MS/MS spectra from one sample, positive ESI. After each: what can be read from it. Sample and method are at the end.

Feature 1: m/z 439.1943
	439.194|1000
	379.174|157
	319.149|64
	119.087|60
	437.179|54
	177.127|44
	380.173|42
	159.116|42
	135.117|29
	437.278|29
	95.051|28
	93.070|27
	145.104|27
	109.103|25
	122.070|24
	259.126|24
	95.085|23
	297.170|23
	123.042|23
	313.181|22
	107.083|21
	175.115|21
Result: Composition C20H32NaO9+; not identified further. A better scan would help confirm this. RT = 181 s

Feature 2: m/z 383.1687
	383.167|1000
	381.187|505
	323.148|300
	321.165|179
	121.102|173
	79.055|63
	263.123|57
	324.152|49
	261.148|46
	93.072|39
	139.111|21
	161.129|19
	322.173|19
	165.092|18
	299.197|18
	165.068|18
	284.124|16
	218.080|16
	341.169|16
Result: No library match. No confident formula. Neutral losses: C2H4O2 to 323.148. By mass alone: 121.102 C9H13+. RT = 181 s

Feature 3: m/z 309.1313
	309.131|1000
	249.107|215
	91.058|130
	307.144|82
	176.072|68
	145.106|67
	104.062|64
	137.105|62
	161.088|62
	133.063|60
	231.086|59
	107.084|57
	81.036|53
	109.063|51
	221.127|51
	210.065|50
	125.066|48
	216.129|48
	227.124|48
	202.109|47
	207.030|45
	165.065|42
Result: Best ion formula, uncertain: C14H22NaO6+. A better scan would help confirm this. RT = 181 s

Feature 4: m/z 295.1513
	295.150|1000 = precursor
	235.131|299 = C12H20NaO3+ (loss of C2H4O2)
	177.128|43
	195.153|35
	159.113|32
	124.073|29
	237.145|28 = C12H22NaO3+ (loss of C2H2O2)
	119.085|27 = C9H11+
	254.176|27
	261.080|24
	236.137|22
	279.199|21
	161.135|21
	235.166|21
	125.980|20
	136.107|20
	183.077|20
	192.081|20
	233.157|20
	275.198|20
	236.170|19
	112.122|19
Result: Best ion formula, uncertain: C14H24NaO5+. Estimated probability 0.78. RT = 180 s

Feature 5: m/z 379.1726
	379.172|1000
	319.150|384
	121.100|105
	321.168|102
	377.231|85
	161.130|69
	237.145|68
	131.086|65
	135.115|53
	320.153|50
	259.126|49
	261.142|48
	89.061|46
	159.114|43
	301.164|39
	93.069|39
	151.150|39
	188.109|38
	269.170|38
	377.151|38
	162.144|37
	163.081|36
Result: Best ion formula, uncertain: C18H28NaO7+. RT = 181 s

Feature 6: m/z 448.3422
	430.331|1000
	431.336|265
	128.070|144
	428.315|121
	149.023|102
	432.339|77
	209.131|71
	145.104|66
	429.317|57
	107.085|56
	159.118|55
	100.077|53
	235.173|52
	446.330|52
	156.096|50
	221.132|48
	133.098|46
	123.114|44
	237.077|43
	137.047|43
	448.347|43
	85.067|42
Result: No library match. Candidate ion formulas, none certain: C27H46NO4+ 0.86. If right, neutral C27H45NO4, [M+H]+. Assuming C27H46NO4+: fragments: 430.331 C27H44NO3+, 221.132 C17H17+, 149.023 C8H5O3+, 128.070 C6H10NO2+, 107.085 C8H11+, 100.077 C5H10NO+. Neutral losses: H2O to 430.331. RT = 179 s

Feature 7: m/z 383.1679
	383.167|1000 = precursor
	381.189|544
	121.101|317 = C9H13+
	323.149|204 = C17H23O6+ (loss of H5NaO2)
	321.168|158 = C16H26NaO5+ (loss of CH2O3)
	79.055|131 = C6H7+
	93.069|117 = C7H9+
	161.134|66
	261.147|64
	263.124|53
	322.162|44
	301.163|41
	324.149|40
	181.123|30 = C11H17O2+
	141.089|26 = C6H14NaO2+
	201.126|25 = C12H18NaO+
	109.099|24
	122.103|24
	179.139|24
	94.076|23
	105.069|22 = C8H9+
	325.158|22
Result: Likely formula C17H28O8 ([M+Na]+, ion C17H28NaO8+). Class: Carboxylic acids and derivatives. Estimated probability 0.96. RT = 182 s.
Structure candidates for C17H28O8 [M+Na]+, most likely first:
4,6,8-triacetyloxynonan-2-yl acetate, CC(=O)OC(C)CC(CC(CC(C)OC(C)=O)OC(C)=O)OC(C)=O 0.25
[5-acetyloxy-3,3-bis(2-acetyloxyethyl)pentyl] acetate, CC(=O)OCCC(CCOC(C)=O)(CCOC(C)=O)CCOC(C)=O 0.23
[(2R,3R,4R,5S)-3,4,5-triacetyloxynonan-2-yl] acetate, CCCCC(OC(C)=O)C(OC(C)=O)C(OC(C)=O)C(C)OC(C)=O 0.08
other 0.44

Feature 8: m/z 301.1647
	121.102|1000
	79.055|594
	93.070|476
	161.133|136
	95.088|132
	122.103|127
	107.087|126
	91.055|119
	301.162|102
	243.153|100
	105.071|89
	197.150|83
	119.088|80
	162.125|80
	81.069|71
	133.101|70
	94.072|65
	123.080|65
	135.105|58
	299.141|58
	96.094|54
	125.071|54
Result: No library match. No confident formula. Neutral losses: C6H12O6 to 121.102. By mass alone: 161.133 C12H17+, 133.101 C10H13+, 125.071 C6H9N2O+, 123.080 C8H11O+, 121.102 C9H13+, 93.070 C7H9+. RT = 182 s

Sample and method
Source: Homo sapiens
MS platform: maXis
Preparation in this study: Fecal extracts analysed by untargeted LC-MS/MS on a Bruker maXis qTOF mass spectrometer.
Run details: method: maXis qTOF LC-MS/MS; material: feces; plant types per week: fewer than 5
Dataset: Feature-Based Molecular Networking Workshop - American Gut subset with metadata for plant consumption
MassIVE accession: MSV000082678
